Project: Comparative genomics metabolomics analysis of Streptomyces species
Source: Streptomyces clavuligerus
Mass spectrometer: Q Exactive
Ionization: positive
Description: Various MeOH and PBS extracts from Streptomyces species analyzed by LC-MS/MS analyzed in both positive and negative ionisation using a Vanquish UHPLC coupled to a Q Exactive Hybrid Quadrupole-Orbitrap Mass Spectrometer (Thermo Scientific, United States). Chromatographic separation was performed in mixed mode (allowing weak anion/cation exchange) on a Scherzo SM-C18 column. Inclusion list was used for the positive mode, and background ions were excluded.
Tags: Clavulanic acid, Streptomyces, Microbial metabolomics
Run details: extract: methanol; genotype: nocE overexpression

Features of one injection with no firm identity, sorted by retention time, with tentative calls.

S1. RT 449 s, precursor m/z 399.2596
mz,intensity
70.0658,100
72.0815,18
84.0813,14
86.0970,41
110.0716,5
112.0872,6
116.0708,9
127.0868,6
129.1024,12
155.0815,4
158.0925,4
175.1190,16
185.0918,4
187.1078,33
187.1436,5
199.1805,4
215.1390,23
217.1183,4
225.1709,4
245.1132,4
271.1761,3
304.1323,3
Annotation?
Assigned ions: 215.1390 C10H19N2O3+, 187.1078 C8H15N2O3+, 86.0970 C5H12N+, 70.0658 C4H8N+. C19H35N4O5+; most likely C19H34N4O5 as [M+H]+. No structure assigned. Confidence 0.84.

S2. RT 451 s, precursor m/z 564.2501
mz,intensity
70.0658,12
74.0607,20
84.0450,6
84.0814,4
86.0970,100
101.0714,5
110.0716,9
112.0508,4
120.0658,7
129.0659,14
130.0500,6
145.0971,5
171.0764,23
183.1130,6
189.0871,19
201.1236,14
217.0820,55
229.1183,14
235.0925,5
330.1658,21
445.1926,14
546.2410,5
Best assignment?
Low-mass fragments fit 171.0764 C7H11N2O3+, 86.0970 C5H12N+, 74.0607 C3H8NO+. Commonly read as 86.0970 (leucine or isoleucine immonium), though other structures fit.

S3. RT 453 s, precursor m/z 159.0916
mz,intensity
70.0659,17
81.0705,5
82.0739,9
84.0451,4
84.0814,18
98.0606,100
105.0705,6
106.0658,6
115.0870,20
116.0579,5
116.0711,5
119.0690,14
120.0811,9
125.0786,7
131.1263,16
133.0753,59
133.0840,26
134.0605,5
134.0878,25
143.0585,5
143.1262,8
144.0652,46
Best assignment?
The ion is C10H11N2+. A better scan would help confirm this. Much of the strong signal is not assigned to this ion.

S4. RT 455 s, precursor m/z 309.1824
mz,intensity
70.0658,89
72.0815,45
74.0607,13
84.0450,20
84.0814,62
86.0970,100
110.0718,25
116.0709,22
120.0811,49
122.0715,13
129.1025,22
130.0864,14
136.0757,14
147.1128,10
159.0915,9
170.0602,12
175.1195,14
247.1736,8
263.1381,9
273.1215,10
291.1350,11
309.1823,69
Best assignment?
Low-mass fragments fit 86.0970 C5H12N+, 84.0814 C5H10N+, 70.0658 C4H8N+. Commonly read as 86.0970 (leucine or isoleucine immonium), 84.0814 (lysine or pipecolate immonium), 70.0658 (proline immonium), though other structures fit.

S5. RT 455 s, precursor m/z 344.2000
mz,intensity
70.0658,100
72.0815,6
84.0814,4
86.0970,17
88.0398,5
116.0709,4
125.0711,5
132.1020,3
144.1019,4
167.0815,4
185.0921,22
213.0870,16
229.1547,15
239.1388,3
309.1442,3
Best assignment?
Low-mass fragments fit 86.0970 C5H12N+, 72.0815 C4H10N+, 70.0658 C4H8N+. Commonly read as 86.0970 (leucine or isoleucine immonium), 70.0658 (proline immonium), though other structures fit. Ranked ion formulas (unconfirmed): C16H30N3O3S+ (81% of fragment height).

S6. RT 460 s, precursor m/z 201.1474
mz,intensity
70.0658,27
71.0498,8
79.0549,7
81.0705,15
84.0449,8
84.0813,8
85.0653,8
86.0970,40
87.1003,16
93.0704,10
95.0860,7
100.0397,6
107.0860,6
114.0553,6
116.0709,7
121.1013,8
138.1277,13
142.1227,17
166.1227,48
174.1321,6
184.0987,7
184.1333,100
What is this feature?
Low-mass fragments fit 142.1227 C8H16NO+, 138.1277 C9H16N+, 81.0705 C6H9+.

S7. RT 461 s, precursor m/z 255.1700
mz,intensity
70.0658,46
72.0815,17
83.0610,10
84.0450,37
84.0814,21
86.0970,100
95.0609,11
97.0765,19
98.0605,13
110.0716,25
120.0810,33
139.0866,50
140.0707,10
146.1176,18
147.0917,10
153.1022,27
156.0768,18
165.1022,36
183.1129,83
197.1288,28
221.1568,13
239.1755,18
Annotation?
Ion formula probably C13H23N2O3+. This ion alone may not settle the call. Confidence 0.88.

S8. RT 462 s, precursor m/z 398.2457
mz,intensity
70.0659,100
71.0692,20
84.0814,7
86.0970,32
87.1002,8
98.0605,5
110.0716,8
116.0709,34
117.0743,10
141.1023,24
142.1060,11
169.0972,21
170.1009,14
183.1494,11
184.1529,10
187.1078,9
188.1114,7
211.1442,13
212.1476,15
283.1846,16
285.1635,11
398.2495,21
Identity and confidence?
Low-mass fragments fit 116.0709 C5H10NO2+, 86.0970 C5H12N+, 70.0659 C4H8N+. Commonly read as 86.0970 (leucine or isoleucine immonium), 70.0659 (proline immonium), though other structures fit.

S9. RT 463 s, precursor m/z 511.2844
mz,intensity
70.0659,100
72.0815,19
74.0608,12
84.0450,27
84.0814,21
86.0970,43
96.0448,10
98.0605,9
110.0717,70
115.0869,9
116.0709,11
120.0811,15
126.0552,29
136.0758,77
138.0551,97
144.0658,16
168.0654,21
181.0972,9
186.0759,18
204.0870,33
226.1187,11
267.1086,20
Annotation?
Low-mass fragments fit 138.0551 C7H8NO2+, 136.0758 C8H10NO+, 70.0659 C4H8N+. Commonly read as 136.0758 (tyrosine immonium), 70.0659 (proline immonium), though other structures fit.

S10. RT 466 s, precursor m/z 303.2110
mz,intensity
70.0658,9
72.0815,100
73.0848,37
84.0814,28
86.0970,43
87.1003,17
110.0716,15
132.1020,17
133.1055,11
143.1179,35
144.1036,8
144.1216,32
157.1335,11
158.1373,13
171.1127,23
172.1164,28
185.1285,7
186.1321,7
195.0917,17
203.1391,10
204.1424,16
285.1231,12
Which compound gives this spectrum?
Ion formula probably C14H28N3O4+. What was isolated is the M+1 isotope of that ion. Confidence 0.67.

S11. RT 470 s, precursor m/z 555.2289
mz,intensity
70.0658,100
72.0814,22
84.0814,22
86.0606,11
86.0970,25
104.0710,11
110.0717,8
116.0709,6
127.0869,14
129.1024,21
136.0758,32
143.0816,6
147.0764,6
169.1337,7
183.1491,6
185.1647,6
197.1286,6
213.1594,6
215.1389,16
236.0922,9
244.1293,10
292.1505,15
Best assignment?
Low-mass fragments fit 136.0758 C8H10NO+, 86.0970 C5H12N+, 70.0658 C4H8N+. Commonly read as 136.0758 (tyrosine immonium), 86.0970 (leucine or isoleucine immonium), 70.0658 (proline immonium), though other structures fit. Ranked ion formulas (unconfirmed): C24H35N4O11+ (100% of fragment height).

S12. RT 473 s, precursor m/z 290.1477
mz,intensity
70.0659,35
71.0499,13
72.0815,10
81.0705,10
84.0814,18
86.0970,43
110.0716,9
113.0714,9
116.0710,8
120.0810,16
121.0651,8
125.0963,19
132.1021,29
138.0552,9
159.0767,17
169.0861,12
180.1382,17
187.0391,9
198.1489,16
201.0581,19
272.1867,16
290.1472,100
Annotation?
Low-mass fragments fit 132.1021 C6H14NO2+, 86.0970 C5H12N+, 70.0659 C4H8N+. Commonly read as 86.0970 (leucine or isoleucine immonium), 70.0659 (proline immonium), though other structures fit.

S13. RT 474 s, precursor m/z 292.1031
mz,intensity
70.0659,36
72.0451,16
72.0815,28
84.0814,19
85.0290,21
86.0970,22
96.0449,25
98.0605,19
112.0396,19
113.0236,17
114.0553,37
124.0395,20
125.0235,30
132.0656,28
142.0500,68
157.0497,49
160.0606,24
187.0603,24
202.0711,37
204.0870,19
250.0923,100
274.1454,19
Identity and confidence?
Losses from the precursor: C2H2O to 250.0923, C5H8O4 to 160.0606, C6H12O6 to 112.0396. Main product ions: 250.0923 C9H16NO7+, 157.0497 C7H9O4+, 142.0500 C6H8NO3+. C11H18NO8+; most likely C11H17NO8 as [M+H]+. No structure assigned. Confidence 0.76.

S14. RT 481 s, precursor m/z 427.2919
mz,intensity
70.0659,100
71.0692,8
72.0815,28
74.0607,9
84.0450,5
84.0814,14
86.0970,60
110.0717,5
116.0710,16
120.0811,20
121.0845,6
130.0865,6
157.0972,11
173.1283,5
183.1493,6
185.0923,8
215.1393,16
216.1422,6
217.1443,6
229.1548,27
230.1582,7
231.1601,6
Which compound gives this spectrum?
Peaks explained: 86.0970 C5H12N+, 72.0815 C4H10N+, 70.0659 C4H8N+. Ion formula probably C21H39N4O5+. Confidence 0.70.

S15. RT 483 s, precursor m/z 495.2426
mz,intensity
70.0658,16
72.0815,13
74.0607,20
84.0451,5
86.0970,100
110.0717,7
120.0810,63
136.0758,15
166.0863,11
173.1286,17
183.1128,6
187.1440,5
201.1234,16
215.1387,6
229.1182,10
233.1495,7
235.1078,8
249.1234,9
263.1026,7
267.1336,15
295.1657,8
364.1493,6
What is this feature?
Low-mass fragments fit 120.0810 C8H10N+, 86.0970 C5H12N+, 74.0607 C3H8NO+. Commonly read as 120.0810 (phenylalanine immonium), 86.0970 (leucine or isoleucine immonium), though other structures fit. Ranked ion formulas (unconfirmed): C21H36N4NaO8+ (100% of fragment height).

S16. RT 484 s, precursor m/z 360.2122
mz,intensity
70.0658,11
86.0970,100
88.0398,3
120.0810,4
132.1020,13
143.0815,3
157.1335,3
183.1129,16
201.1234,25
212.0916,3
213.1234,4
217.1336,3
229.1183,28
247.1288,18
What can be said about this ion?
Fragments: 229.1183 C10H17N2O4+, 86.0970 C5H12N+. [M+H]+ of C16H29N3O6; a weak lead is Leu-Asp-Ile, CCC(C)C(NC(=O)C(CC(=O)O)NC(=O)C(N)CC(C)C)C(=O)O or something close to it. Confidence 0.51.
Ranked candidates for C16H29N3O6 [M+H]+: Ile-Asp-Ile, CCC(C)C(N)C(=O)NC(CC(=O)O)C(=O)NC(C(=O)O)C(C)CC (13%) | Leu-Asp-Ile, CCC(C)C(NC(=O)C(CC(=O)O)NC(=O)C(N)CC(C)C)C(=O)O (8%) | Ile-Asp-Leu, CCC(C)C(N)C(=O)NC(CC(=O)O)C(=O)NC(CC(C)C)C(=O)O (6%) | Leu-Asp-Leu, CC(C)CC(N)C(=O)NC(CC(=O)O)C(=O)NC(CC(C)C)C(=O)O (6%) | other (67%)

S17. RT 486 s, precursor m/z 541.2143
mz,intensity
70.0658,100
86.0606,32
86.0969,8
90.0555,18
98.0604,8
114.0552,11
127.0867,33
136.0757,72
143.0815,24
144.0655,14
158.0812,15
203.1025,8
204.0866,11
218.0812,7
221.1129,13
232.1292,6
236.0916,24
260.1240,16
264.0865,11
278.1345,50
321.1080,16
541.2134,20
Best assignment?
Fragment formulas: 278.1345 C10H20N3O6+, 143.0815 C6H11N2O2+, 136.0757 C8H10NO+, 127.0867 C6H11N2O+, 86.0606 C4H8NO+, 70.0658 C4H8N+. Ion formula probably C24H37N4O6S2+. Confidence 0.61.

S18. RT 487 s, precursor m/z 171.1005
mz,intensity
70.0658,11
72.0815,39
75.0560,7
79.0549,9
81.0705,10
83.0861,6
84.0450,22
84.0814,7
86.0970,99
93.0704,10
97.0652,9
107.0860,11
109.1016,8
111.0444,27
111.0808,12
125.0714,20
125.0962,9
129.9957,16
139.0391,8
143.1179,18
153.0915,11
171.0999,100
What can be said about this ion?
Low-mass fragments fit 125.0714 C6H9N2O+, 111.0808 C7H11O+, 111.0444 C6H7O2+.

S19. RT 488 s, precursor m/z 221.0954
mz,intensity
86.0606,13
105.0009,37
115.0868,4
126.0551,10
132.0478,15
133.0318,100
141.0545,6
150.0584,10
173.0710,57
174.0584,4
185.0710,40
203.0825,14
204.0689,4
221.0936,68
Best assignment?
Low-mass fragments fit 86.0606 C4H8NO+.

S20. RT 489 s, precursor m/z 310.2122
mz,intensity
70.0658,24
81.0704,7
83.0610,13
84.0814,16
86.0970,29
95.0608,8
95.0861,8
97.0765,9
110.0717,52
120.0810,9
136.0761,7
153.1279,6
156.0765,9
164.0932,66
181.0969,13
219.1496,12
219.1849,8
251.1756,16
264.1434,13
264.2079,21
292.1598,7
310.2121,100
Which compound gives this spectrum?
Losses from the precursor: CH2O2 to 264.2079, C3H9NO2 to 219.1496. Ion formula probably C16H28N3O3+. Confidence 0.61.

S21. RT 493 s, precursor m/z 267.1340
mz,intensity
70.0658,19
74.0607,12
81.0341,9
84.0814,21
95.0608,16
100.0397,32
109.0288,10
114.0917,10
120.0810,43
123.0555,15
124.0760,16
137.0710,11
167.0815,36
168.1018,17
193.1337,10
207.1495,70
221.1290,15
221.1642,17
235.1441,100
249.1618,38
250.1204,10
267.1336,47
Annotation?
Losses from the precursor: CH2O2 to 221.1290. Ion formula probably C13H19N2O4+. Confidence 0.57.
Ranked candidates for C13H18N2O4 [M+H]+: H-Thr-Phe-OH, CC(O)C(N)C(=O)NC(Cc1ccccc1)C(=O)O (15%) | other (85%)

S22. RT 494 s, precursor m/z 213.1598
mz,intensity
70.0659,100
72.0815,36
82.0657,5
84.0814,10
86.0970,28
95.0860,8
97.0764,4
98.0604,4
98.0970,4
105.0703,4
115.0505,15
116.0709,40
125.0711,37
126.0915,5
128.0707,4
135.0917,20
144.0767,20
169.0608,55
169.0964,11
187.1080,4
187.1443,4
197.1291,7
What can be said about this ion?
Peaks explained: 125.0711 C6H9N2O+, 116.0709 C5H10NO2+, 72.0815 C4H10N+, 70.0659 C4H8N+. Ion formula probably C11H21N2O2+. Confidence 0.79.
